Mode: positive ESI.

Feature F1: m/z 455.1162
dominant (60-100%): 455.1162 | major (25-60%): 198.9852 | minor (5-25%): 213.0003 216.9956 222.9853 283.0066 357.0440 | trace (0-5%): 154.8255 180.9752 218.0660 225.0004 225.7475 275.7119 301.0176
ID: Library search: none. Candidate ion formulas, none certain: C18H24NaO12+, score 0.80; C24H23O7S+, score 0.20. The first would be C18H24O12 as [M+Na]+. If C18H24NaO12+: assigned ions: 357.0440 C12H14NaO11+, 301.0176 C9H10NaO10+, 283.0066 C9H8NaO9+, 225.0004 C7H6NaO7+, 222.9853 C7H4NaO7+, 216.9956 C5H6NaO8+, 213.0003 C6H6NaO7+, 198.9852 C5H4NaO7+. Retention 44 s.

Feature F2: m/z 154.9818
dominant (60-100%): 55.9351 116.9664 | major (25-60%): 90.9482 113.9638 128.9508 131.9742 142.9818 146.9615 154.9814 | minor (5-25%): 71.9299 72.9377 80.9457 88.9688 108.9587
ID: Reads as inorganic or metal-containing ion. Estimated probability 0.80. Retention 29 s.

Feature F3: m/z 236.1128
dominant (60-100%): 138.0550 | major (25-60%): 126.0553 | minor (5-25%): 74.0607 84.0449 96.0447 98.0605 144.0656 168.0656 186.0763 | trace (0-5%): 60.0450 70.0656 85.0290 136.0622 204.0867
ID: Likely Methyl 2-acetamido-2-deoxy-glucopyranoside, COC1OC(CO)C(O)C(O)C1NC(C)=O or a close isomer (C9H17NO6, [M+H]+). Likely class: Organooxygen compounds. Estimated probability 0.75. Retention 50 s.
Peak formulas, by exact mass: 204.0867 = C8H14NO5+; 186.0763 = C8H12NO4+; 168.0656 = C8H10NO3+; 144.0656 = C6H10NO3+; 138.0550 = C7H8NO2+; 126.0553 = C6H8NO2+; 98.0605 = C5H8NO+; 96.0447 = C5H6NO+; 84.0449 = C4H6NO+; 74.0607 = C3H8NO+; 60.0450 = C2H6NO+

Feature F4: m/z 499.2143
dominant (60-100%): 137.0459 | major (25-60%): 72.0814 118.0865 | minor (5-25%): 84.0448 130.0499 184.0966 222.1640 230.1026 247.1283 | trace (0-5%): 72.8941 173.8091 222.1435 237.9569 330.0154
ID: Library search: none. No formula scored well. Fragments with one fitting formula: 137.0459 C5H5N4O+, 130.0499 C5H8NO3+, 118.0865 C5H12NO2+, 84.0448 C4H6NO+. Retention 58 s.

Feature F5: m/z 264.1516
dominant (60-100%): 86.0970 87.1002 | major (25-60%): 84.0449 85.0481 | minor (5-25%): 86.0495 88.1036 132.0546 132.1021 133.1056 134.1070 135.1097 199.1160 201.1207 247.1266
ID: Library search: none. No formula scored well. Neutral losses: NH3 to 247.1266, C5H7NO3 to 135.1097. Fragments with one fitting formula: 86.0970 C5H12N+. Possible markers: 86.0970 (leucine or isoleucine immonium). Retention 94 s.

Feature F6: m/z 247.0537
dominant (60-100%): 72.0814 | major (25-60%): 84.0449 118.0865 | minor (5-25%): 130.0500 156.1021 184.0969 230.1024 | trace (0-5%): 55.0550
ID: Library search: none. No formula scored well. Retention 60 s.

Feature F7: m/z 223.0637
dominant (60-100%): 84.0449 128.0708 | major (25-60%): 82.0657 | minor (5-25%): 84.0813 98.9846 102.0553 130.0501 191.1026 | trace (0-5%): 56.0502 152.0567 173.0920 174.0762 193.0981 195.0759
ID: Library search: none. No formula scored well. Fragments with one fitting formula: 84.0813 C5H10N+, 84.0449 C4H6NO+, 82.0657 C5H8N+. Possible markers: 84.0449 (glutamate or glutamine fragment). Retention 43 s.

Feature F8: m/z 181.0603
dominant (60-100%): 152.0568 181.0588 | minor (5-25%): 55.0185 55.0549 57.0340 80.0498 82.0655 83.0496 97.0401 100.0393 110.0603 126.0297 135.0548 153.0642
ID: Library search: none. No formula scored well. Fragments with one fitting formula: 110.0603 C6H8NO+, 100.0393 C4H6NO2+, 97.0401 C4H5N2O+, 83.0496 C5H7O+, 82.0655 C5H8N+, 80.0498 C5H6N+, 57.0340 C3H5O+. Retention 62 s.

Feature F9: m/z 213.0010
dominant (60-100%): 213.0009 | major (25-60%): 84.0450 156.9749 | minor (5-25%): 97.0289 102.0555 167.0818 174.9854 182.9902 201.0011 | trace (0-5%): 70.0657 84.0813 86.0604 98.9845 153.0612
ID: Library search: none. No formula scored well. Neutral losses: CH2O to 182.9902. Retention 44 s.

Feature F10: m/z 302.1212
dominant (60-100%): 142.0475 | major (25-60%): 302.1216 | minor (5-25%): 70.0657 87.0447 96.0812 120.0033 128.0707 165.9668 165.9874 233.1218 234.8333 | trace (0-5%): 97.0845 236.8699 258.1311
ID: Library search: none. Candidate ion formulas, none certain: C11H21NNaO7+, score 0.12. Fragments with one fitting formula: 128.0707 C6H10NO2+, 96.0812 C6H10N+, 70.0657 C4H8N+. Retention 39 s.

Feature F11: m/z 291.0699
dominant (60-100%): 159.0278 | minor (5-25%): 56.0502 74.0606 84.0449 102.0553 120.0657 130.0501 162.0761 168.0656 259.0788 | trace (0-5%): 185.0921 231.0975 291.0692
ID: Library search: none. Candidate ion formulas, none certain: C10H12N4NaO5+, score 0.10. Neutral losses: C5H8O4 to 159.0278. Fragments with one fitting formula: 168.0656 C8H10NO3+, 130.0501 C5H8NO3+, 120.0657 C4H10NO3+, 102.0553 C4H8NO2+, 84.0449 C4H6NO+. Retention 53 s.

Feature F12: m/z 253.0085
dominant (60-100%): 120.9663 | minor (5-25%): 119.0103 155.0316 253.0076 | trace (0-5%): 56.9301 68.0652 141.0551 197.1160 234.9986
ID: Likely formula C5H11O8P ([M+Na]+, ion C5H11NaO8P+). Some main peaks are unassigned, so the spectrum may be mixed. Retention 47 s.

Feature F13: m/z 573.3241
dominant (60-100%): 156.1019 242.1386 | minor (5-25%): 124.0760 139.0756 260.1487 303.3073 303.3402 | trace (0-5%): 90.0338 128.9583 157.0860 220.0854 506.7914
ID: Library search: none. No formula scored well. Fragments with one fitting formula: 156.1019 C8H14NO2+, 139.0756 C8H11O2+, 124.0760 C7H10NO+. Retention 76 s.

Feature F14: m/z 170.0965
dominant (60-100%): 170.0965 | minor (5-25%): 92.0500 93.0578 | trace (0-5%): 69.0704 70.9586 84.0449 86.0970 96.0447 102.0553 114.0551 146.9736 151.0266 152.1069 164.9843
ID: Ion formula C12H12N+; adduct and structure open. Retention 100 s.

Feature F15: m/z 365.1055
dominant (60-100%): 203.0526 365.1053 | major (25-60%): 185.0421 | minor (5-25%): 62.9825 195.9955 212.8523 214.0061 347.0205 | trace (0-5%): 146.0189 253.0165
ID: Likely formula C12H22O11 ([M+Na]+, ion C12H22NaO11+). Estimated probability 0.82. Retention 40 s.
Peak formulas, by exact mass: 365.1053 = C12H22NaO11+ precursor; 203.0526 = C6H12NaO6+; 185.0421 = C6H10NaO5+

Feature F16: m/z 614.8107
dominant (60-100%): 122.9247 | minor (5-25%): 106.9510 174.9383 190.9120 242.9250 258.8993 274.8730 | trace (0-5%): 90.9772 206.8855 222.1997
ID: Reads as inorganic or metal-containing ion. Estimated probability 0.80. Retention 37 s.

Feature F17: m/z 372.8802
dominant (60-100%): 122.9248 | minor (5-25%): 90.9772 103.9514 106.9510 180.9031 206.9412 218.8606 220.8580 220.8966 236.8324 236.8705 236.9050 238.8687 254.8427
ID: Reads as inorganic or metal-containing ion. Estimated probability 0.80. Retention 39 s.

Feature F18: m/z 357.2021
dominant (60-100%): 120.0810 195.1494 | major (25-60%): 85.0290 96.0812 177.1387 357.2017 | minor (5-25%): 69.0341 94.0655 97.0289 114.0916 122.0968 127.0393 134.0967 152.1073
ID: Tentative composition C17H29N2O6+. Estimated probability 0.70. Retention 55 s.
Peak formulas, by exact mass: 357.2017 = C17H29N2O6+ precursor; 195.1494 = C11H19N2O+; 177.1387 = C11H17N2+; 152.1073 = C9H14NO+; 134.0967 = C9H12N+; 127.0393 = C6H7O3+; 122.0968 = C8H12N+; 120.0810 = C8H10N+; 114.0916 = C6H12NO+; 97.0289 = C5H5O2+; 96.0812 = C6H10N+; 94.0655 = C6H8N+; 85.0290 = C4H5O2+; 69.0341 = C4H5O+

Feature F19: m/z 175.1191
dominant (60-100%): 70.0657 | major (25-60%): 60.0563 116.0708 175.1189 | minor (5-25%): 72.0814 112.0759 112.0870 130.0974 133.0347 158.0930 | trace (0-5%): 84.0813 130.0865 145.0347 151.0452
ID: [M+H]+ of C6H14N4O2; best candidate, uncertain: Arginine, NC(N)=NCCCC(N)C(=O)O. Likely class: Carboxylic acids and derivatives. Estimated probability 0.68. Retention 42 s.
Structure candidates for C6H14N4O2 [M+H]+, most likely first: Arginine, NC(N)=NCCCC(N)C(=O)O: 68%; something else: 32%
Peak formulas, by exact mass: 175.1189 = C6H15N4O2+ precursor; 158.0930 = C6H12N3O2+; 130.0974 = C5H12N3O+; 116.0708 = C5H10NO2+; 112.0870 = C5H10N3+; 84.0813 = C5H10N+; 72.0814 = C4H10N+; 70.0657 = C4H8N+

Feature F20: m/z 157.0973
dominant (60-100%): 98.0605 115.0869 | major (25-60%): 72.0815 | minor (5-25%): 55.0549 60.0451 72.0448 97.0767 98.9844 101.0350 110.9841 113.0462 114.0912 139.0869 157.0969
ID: Likely formula C7H12N2O2 ([M+H]+, ion C7H13N2O2+). Estimated probability 0.77. Retention 55 s.
Peak formulas, by exact mass: 157.0969 = C7H13N2O2+ precursor; 139.0869 = C7H11N2O+; 115.0869 = C5H11N2O+; 114.0912 = C6H12NO+; 101.0350 = C3H5N2O2+; 98.0605 = C5H8NO+; 97.0767 = C5H9N2+; 72.0815 = C4H10N+; 72.0448 = C3H6NO+; 60.0451 = C2H6NO+; 55.0549 = C4H7+

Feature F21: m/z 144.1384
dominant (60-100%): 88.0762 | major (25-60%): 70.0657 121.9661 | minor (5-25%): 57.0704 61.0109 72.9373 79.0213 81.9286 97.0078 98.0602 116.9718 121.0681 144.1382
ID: Likely formula C8H17NO ([M+H]+, ion C8H18NO+). Estimated probability 0.88. Retention 73 s.
Peak formulas, by exact mass: 144.1382 = C8H18NO+ precursor; 88.0762 = C4H10NO+; 70.0657 = C4H8N+; 57.0704 = C4H9+

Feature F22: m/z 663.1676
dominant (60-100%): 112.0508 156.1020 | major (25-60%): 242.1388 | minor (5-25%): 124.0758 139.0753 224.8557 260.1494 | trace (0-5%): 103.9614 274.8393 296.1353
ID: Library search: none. No formula scored well. Fragments with one fitting formula: 156.1020 C8H14NO2+, 124.0758 C7H10NO+, 112.0508 C4H6N3O+. Retention 48 s.

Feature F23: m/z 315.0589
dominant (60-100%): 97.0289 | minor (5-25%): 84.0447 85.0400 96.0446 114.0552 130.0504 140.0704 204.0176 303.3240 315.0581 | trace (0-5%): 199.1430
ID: [M+K]+ of C10H16N2O7, probably .gamma.-Glutamyl-L-glutamic Acid, NC(CCC(=O)NC(CCC(=O)O)C(=O)O)C(=O)O. Likely class: Carboxylic acids and derivatives. This ion alone may not settle the call. Estimated probability 0.76. Retention 45 s.
Peak formulas, by exact mass: 315.0581 = C10H16KN2O7+ precursor; 140.0704 = C7H10NO2+; 130.0504 = C5H8NO3+ (*C(=O)CCC(N)C(=O)O); 114.0552 = C5H8NO2+; 97.0289 = C5H5O2+; 96.0446 = C5H6NO+; 85.0400 = C3H5N2O+; 84.0447 = C4H6NO+

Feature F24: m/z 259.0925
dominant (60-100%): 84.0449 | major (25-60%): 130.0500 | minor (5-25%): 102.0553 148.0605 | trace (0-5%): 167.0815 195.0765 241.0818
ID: [M+H-H2O]+ of C10H16N2O7; a weak lead is Glu-glu, NC(CCC(=O)O)C(=O)NC(CCC(=O)O)C(=O)O or something close to it. Likely class: Carboxylic acids and derivatives. Estimated probability 0.54. Retention 42 s.
Structure candidates, most likely first: Glu-glu, NC(CCC(=O)O)C(=O)NC(CCC(=O)O)C(=O)O as [M+H-H2O]+: 54%; PyroGlu-Glu, O=C(O)CCC(NC(=O)C1CCC(=O)N1)C(=O)O as [M+H]+: 17%; .gamma.-Glutamyl-L-glutamic Acid, NC(CCC(=O)NC(CCC(=O)O)C(=O)O)C(=O)O as [M+H-H2O]+: 8%; something else: 21%
Peak formulas, by exact mass: 241.0818 = C10H13N2O5+; 148.0605 = C5H10NO4+; 130.0500 = C5H8NO3+; 102.0553 = C4H8NO2+; 84.0449 = C4H6NO+

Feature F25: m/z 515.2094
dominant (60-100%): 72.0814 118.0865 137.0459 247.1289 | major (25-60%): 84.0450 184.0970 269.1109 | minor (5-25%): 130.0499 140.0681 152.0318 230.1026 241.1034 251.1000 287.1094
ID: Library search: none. No formula scored well. Fragments with one fitting formula: 137.0459 C5H5N4O+, 130.0499 C5H8NO3+, 118.0865 C5H12NO2+, 84.0450 C4H6NO+. Possible markers: 84.0450 (glutamate or glutamine fragment). Retention 57 s.

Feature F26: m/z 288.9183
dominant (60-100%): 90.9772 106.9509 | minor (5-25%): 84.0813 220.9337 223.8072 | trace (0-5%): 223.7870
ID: Reads as inorganic or metal-containing ion. Estimated probability 0.80. Retention 36 s.

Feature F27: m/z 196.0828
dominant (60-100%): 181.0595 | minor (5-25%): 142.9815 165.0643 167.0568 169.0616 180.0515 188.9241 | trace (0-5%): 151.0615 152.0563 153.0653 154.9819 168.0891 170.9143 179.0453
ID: Likely formula C7H9N5O2 ([M+H]+, ion C7H10N5O2+). Estimated probability 0.75. Retention 78 s.
Peak formulas, by exact mass: 181.0595 = C6H7N5O2+•; 180.0515 = C6H6N5O2+; 167.0568 = C6H7N4O2+; 152.0563 = C5H6N5O+

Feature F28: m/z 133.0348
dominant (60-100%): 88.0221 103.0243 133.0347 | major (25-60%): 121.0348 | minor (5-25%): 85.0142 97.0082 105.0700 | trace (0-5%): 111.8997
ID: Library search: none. No formula scored well. Neutral losses: CH2O to 103.0243. Retention 34 s.

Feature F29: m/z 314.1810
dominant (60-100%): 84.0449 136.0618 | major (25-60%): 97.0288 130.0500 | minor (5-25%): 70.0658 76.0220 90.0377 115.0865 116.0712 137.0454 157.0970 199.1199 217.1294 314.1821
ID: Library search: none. No formula scored well. Fragments with one fitting formula: 157.0970 C7H13N2O2+, 136.0618 C5H6N5+, 116.0712 C5H10NO2+, 115.0865 C5H11N2O+, 97.0288 C5H5O2+, 84.0449 C4H6NO+. Possible markers: 136.0618 (protonated adenine), 84.0449 (glutamate or glutamine fragment). Retention 52 s.

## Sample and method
Sample origin: Synechococcus elongatus
Mass spectrometer: Q Exactive HF
Preparation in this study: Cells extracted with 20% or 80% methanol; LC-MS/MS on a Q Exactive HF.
Run details: genotype: cutA deletion; extract: 20% methanol; strain: PCC 7942
Dataset: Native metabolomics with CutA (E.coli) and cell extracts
